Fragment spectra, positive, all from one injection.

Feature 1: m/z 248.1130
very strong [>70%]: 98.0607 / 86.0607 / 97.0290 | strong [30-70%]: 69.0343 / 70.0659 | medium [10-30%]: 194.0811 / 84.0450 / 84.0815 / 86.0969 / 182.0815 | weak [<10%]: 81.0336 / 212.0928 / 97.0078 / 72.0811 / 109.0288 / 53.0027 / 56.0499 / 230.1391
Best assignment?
C10H18NO6+; most likely C10H17NO6 as [M+H]+. No structure assigned. tR 1.6 min.
Peak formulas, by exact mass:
53.0027: C3HO+
56.0499: C3H6N+
69.0343: C4H5O+
70.0659: C4H8N+
72.0811: C4H10N+
81.0336: C5H5O+
84.0450: C4H6NO+
84.0815: C5H10N+
86.0607: C4H8NO+
86.0969: C5H12N+
97.0290: C5H5O2+
98.0607: C5H8NO+
109.0288: C6H5O2+
182.0815: C9H12NO3+
194.0811: C10H12NO3+
212.0928: C10H14NO4+

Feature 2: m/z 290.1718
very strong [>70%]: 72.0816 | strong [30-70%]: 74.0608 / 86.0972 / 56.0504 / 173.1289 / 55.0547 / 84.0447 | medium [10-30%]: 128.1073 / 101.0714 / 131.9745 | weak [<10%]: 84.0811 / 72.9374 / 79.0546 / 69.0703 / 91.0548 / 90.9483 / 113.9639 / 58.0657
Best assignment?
[M+H]+ of C12H23N3O5; a weak lead is Thr-Val-Ala, CC(NC(=O)C(NC(=O)C(N)C(C)O)C(C)C)C(=O)O or something close to it. tR 1.6 min.
Chance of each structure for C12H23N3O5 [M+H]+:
Thr-Val-Ala, CC(NC(=O)C(NC(=O)C(N)C(C)O)C(C)C)C(=O)O, p=0.59
none of these, p=0.41
Peak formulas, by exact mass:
55.0547: C4H7+
56.0504: C3H6N+
58.0657: C3H8N+
69.0703: C5H9+
72.0816: C4H10N+
74.0608: C3H8NO+
79.0546: C6H7+
84.0447: C4H6NO+
84.0811: C5H10N+
86.0972: C5H12N+
91.0548: C7H7+
101.0714: C4H9N2O+
128.1073: C7H14NO+
173.1289: C8H17N2O2+

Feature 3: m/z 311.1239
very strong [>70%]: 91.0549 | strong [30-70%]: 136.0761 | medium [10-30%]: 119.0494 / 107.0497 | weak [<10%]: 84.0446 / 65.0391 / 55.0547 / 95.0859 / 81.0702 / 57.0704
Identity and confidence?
Likely tyrosylglutamic acid, NC(Cc1ccc(O)cc1)C(=O)NC(CCC(=O)O)C(=O)O or a close isomer (C14H18N2O6, [M+H]+). Class: Carboxylic acids and derivatives. tR 1.5 min.
Chance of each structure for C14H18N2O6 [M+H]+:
tyrosylglutamic acid, NC(Cc1ccc(O)cc1)C(=O)NC(CCC(=O)O)C(=O)O, p=0.73
none of these, p=0.27
Peak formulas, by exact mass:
55.0547: C4H7+
65.0391: C5H5+
84.0446: C4H6NO+
91.0549: C7H7+
107.0497: C7H7O+
119.0494: C8H7O+
136.0761: C8H10NO+

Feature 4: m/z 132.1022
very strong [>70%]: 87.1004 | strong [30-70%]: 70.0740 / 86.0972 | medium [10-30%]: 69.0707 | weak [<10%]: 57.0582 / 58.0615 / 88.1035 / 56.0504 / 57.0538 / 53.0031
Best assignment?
The ion is C6H14NO2+. Much of the strong signal is not assigned to this ion. tR 1.5 min.

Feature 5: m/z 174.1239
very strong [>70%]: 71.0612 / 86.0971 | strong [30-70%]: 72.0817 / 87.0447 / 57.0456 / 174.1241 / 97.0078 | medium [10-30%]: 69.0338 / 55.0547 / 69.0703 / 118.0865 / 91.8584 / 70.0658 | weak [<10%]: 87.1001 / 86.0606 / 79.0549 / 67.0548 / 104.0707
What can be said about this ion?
C7H16N3O2+; most likely C7H15N3O2 as [M+H]+. No structure assigned. tR 1.5 min.
Peak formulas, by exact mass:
55.0547: C4H7+
57.0456: C2H5N2+
67.0548: C5H7+
69.0338: C4H5O+
69.0703: C5H9+
70.0658: C4H8N+
71.0612: C3H7N2+
72.0817: C4H10N+
79.0549: C6H7+
86.0606: C4H8NO+
86.0971: C5H12N+
87.0447: C4H7O2+
104.0707: C4H10NO2+
118.0865: C5H12NO2+
174.1241: C7H16N3O2+ precursor

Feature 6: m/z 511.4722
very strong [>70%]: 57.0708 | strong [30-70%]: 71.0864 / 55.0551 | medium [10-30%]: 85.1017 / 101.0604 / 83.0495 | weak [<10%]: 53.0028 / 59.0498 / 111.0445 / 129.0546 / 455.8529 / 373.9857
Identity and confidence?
Best ion formula, uncertain: C32H63O4+. Class: Fatty Acyls. tR 1.5 min.
Peak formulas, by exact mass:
53.0028: C3HO+
55.0551: C4H7+
57.0708: C4H9+
59.0498: C3H7O+
71.0864: C5H11+
83.0495: C5H7O+
85.1017: C6H13+
101.0604: C5H9O2+
111.0445: C6H7O2+
129.0546: C6H9O3+

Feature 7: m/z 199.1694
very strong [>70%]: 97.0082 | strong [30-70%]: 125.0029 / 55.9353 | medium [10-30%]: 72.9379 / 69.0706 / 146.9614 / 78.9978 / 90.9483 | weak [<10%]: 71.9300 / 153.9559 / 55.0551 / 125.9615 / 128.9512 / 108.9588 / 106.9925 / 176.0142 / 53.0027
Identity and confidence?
The ion is C12H23O2+. This ion alone may not settle the call. Much of the strong signal is not assigned to this ion. tR 1.6 min.

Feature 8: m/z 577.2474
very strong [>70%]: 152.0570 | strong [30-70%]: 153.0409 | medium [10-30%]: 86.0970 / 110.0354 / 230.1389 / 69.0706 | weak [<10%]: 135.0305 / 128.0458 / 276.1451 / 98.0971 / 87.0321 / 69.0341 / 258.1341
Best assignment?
By mass alone: 135.0305 C5H3N4O+, 110.0354 C4H4N3O+, 98.0971 C6H12N+, 86.0970 C5H12N+. No formula scored well. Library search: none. tR 1.5 min.

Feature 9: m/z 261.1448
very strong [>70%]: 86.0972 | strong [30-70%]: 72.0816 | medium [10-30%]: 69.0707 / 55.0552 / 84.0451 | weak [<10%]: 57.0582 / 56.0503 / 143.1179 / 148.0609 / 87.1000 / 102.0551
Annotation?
[M+H]+ of C11H20N2O5; a weak lead is Leu-Glu, CC(C)CC(N)C(=O)NC(CCC(=O)O)C(=O)O or something close to it. Class: Carboxylic acids and derivatives. tR 1.6 min.
Chance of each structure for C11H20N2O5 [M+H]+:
Isoleucylglutamate, CCC(C)C(N)C(=O)NC(CCC(=O)O)C(=O)O, p=0.16
Leu-Glu, CC(C)CC(N)C(=O)NC(CCC(=O)O)C(=O)O, p=0.08
none of these, p=0.76
Peak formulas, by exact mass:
55.0552: C4H7+
56.0503: C3H6N+
69.0707: C5H9+
72.0816: C4H10N+
84.0451: C4H6NO+
86.0972: C5H12N+
143.1179: C7H15N2O+

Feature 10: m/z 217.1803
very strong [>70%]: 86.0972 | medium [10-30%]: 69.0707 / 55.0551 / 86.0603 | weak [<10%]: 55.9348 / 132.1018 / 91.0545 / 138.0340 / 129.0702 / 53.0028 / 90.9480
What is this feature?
No formula scored well. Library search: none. tR 1.6 min.

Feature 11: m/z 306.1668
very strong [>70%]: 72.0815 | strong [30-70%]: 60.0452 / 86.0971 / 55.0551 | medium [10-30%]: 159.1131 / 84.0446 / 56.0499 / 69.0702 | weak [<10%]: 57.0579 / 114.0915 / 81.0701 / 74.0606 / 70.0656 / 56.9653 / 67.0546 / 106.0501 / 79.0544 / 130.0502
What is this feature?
By mass alone: 159.1131 C7H15N2O2+, 114.0915 C6H12NO+, 86.0971 C5H12N+, 84.0446 C4H6NO+, 81.0701 C6H9+, 74.0606 C3H8NO+, 70.0656 C4H8N+, 69.0702 C5H9+, 56.0499 C3H6N+. No formula scored well. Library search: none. tR 1.4 min.

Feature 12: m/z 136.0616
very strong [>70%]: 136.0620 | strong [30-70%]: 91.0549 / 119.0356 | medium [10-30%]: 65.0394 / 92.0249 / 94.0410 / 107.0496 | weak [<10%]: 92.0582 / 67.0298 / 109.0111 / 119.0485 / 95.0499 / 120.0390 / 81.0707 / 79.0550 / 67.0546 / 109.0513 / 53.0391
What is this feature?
The ion is C5H6N5+. Possibly formed in the source. tR 1.4 min.

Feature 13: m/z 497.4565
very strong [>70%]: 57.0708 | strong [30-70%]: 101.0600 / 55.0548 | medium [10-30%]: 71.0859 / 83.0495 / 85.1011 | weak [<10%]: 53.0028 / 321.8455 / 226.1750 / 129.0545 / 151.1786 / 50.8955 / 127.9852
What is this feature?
Best ion formula, uncertain: C31H61O4+. Class: Fatty Acyls. tR 1.6 min.
Peak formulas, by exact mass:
53.0028: C3HO+
55.0548: C4H7+
57.0708: C4H9+
71.0859: C5H11+
83.0495: C5H7O+
85.1011: C6H13+
101.0600: C5H9O2+
129.0545: C6H9O3+

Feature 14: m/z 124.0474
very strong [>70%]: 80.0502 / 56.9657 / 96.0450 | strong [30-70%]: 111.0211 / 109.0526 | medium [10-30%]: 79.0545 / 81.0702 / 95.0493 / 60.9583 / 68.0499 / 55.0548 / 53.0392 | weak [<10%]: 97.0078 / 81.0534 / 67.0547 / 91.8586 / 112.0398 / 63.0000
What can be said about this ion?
No formula scored well. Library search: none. tR 1.6 min.

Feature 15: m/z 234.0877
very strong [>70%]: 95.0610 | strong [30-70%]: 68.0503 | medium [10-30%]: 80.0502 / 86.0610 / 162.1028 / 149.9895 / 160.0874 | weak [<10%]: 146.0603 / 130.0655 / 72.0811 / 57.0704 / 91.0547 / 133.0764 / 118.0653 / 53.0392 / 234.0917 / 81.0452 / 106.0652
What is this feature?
Losses from the precursor: C2H2O3 to 160.0874. By mass alone: 162.1028 C9H12N3+, 160.0874 C9H10N3+, 130.0655 C9H8N+, 95.0610 C5H7N2+, 91.0547 C7H7+, 72.0811 C4H10N+, 57.0704 C4H9+. No formula scored well. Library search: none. tR 1.6 min.

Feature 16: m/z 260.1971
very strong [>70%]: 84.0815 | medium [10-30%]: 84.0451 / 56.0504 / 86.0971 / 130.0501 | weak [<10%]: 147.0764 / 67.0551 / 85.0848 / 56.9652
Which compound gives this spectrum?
Likely H-Lys-Leu-OH, CC(C)CC(NC(=O)C(N)CCCCN)C(=O)O or a close isomer (C12H25N3O3, [M+H]+). Class: Carboxylic acids and derivatives. tR 1.4 min.
Chance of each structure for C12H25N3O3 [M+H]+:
Lysyl-Isoleucine, CCC(C)C(NC(=O)C(N)CCCCN)C(=O)O, p=0.09
isoleucyl-lysine, CCC(C)C(N)C(=O)NC(CCCCN)C(=O)O, p=0.05
H-Lys-Leu-OH, CC(C)CC(NC(=O)C(N)CCCCN)C(=O)O, p=0.05
6-amino-2-(2-aminohexanoylamino)hexanoic acid, CCCCC(N)C(=O)NC(CCCCN)C(=O)O, p=0.03
none of these, p=0.78
Peak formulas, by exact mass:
56.0504: C3H6N+
84.0451: C4H6NO+
84.0815: C5H10N+
86.0971: C5H12N+
130.0501: C5H8NO3+
147.0764: C5H11N2O3+

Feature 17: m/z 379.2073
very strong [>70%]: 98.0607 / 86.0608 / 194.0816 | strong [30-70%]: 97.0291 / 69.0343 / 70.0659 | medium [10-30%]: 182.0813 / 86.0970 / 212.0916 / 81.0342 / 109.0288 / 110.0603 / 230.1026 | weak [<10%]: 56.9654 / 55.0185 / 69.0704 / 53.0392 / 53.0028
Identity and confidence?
By mass alone: 110.0603 C6H8NO+, 109.0288 C6H5O2+, 98.0607 C5H8NO+, 97.0291 C5H5O2+, 86.0970 C5H12N+, 81.0342 C5H5O+. No formula scored well. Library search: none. tR 1.5 min.

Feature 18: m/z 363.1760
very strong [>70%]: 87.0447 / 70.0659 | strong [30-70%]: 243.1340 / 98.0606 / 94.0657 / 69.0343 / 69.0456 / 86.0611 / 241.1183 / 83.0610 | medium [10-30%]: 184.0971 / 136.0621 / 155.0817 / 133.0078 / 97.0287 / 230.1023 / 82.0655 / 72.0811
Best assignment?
By mass alone: 155.0817 C7H11N2O2+, 136.0621 C5H6N5+, 98.0606 C5H8NO+, 97.0287 C5H5O2+, 94.0657 C6H8N+, 87.0447 C4H7O2+, 83.0610 C4H7N2+, 82.0655 C5H8N+, 72.0811 C4H10N+. No formula scored well. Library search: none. tR 1.4 min.

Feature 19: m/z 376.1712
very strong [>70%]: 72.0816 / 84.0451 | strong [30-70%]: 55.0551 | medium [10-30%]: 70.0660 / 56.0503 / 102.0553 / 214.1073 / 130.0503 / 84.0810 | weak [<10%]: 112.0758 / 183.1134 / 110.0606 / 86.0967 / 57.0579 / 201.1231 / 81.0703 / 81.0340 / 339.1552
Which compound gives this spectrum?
[M+H]+ of C15H25N3O8; a weak lead is Val-Glu-Glu, CC(C)C(N)C(=O)NC(CCC(=O)O)C(=O)NC(CCC(=O)O)C(=O)O or something close to it. tR 1.4 min.
Chance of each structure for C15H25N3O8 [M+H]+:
Val-Glu-Glu, CC(C)C(N)C(=O)NC(CCC(=O)O)C(=O)NC(CCC(=O)O)C(=O)O, p=0.28
none of these, p=0.72
Peak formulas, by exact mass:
55.0551: C4H7+
56.0503: C3H6N+
70.0660: C4H8N+
72.0816: C4H10N+
84.0451: C4H6NO+
84.0810: C5H10N+
86.0967: C5H12N+
102.0553: C4H8NO2+
110.0606: C6H8NO+
112.0758: C6H10NO+
130.0503: C5H8NO3+
183.1134: C9H15N2O2+
201.1231: C9H17N2O3+
214.1073: C10H16NO4+

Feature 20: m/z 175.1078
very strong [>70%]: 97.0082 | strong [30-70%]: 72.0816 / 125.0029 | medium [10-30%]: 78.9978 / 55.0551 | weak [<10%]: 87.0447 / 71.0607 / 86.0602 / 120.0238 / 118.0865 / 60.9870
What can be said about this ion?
C7H15N2O3+; most likely C7H14N2O3 as [M+H]+. No structure assigned. Much of the strong signal is not assigned to this ion. tR 1.5 min.

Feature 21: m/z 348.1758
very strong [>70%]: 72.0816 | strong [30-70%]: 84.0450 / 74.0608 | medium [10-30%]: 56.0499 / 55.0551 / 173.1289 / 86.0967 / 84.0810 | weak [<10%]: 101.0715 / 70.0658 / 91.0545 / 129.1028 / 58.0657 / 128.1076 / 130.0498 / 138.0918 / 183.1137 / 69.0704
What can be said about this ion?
[M+H]+ of C14H25N3O7; a weak lead is Thr-Glu-Val, CC(C)C(NC(=O)C(CCC(=O)O)NC(=O)C(N)C(C)O)C(=O)O or something close to it. tR 1.4 min.
Chance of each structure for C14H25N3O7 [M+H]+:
Thr-Glu-Val, CC(C)C(NC(=O)C(CCC(=O)O)NC(=O)C(N)C(C)O)C(=O)O, p=0.41
Thr-Val-Glu, CC(C)C(NC(=O)C(N)C(C)O)C(=O)NC(CCC(=O)O)C(=O)O, p=0.05
Val-Thr-Glu, CC(C)C(N)C(=O)NC(C(=O)NC(CCC(=O)O)C(=O)O)C(C)O, p=0.05
none of these, p=0.49
Peak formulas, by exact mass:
55.0551: C4H7+
56.0499: C3H6N+
58.0657: C3H8N+
69.0704: C5H9+
70.0658: C4H8N+
72.0816: C4H10N+
74.0608: C3H8NO+
84.0450: C4H6NO+
84.0810: C5H10N+
86.0967: C5H12N+
91.0545: C7H7+
101.0715: C4H9N2O+
128.1076: C7H14NO+
129.1028: C6H13N2O+
130.0498: C5H8NO3+
138.0918: C8H12NO+
173.1289: C8H17N2O2+
183.1137: C9H15N2O2+

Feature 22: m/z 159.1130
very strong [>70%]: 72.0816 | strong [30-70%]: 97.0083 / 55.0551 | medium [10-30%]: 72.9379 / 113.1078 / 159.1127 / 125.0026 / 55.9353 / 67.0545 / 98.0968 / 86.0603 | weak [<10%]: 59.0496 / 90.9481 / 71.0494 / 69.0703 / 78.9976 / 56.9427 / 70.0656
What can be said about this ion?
C7H15N2O2+; most likely C7H14N2O2 as [M+H]+. No structure assigned. tR 1.6 min.
Peak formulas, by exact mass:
55.0551: C4H7+
59.0496: C3H7O+
67.0545: C5H7+
69.0703: C5H9+
71.0494: C4H7O+
72.0816: C4H10N+
86.0603: C4H8NO+
98.0968: C6H12N+
113.1078: C6H13N2+
159.1127: C7H15N2O2+ precursor

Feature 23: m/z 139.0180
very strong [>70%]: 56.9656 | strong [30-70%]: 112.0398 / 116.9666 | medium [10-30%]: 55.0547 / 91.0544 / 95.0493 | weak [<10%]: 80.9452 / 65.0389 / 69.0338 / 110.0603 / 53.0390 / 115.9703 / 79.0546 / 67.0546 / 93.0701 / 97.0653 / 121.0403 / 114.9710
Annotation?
By mass alone: 65.0389 C5H5+, 55.0547 C4H7+. No formula scored well. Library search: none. tR 1.4 min.

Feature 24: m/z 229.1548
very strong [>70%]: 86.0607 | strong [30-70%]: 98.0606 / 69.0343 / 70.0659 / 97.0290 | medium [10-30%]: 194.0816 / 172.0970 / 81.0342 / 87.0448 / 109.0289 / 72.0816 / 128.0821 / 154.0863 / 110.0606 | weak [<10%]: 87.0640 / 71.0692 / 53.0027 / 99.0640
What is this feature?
C11H21N2O3+; most likely C11H20N2O3 as [M+H]+. No structure assigned. tR 1.4 min.
Peak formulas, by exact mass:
53.0027: C3HO+
69.0343: C4H5O+
70.0659: C4H8N+
72.0816: C4H10N+
81.0342: C5H5O+
86.0607: C4H8NO+
87.0448: C4H7O2+
97.0290: C5H5O2+
98.0606: C5H8NO+
109.0289: C6H5O2+
110.0606: C6H8NO+
154.0863: C8H12NO2+
172.0970: C8H14NO3+

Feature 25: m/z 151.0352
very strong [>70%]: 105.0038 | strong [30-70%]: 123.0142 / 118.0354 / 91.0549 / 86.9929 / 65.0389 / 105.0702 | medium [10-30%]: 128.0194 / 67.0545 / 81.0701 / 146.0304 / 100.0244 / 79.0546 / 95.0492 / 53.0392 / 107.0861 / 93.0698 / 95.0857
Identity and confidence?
By mass alone: 95.0492 C6H7O+, 79.0546 C6H7+, 67.0545 C5H7+, 65.0389 C5H5+. No formula scored well. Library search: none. tR 1.4 min.

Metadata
MS platform: Thermo-Fisher Q-Orbitrap MS/MS
Preparation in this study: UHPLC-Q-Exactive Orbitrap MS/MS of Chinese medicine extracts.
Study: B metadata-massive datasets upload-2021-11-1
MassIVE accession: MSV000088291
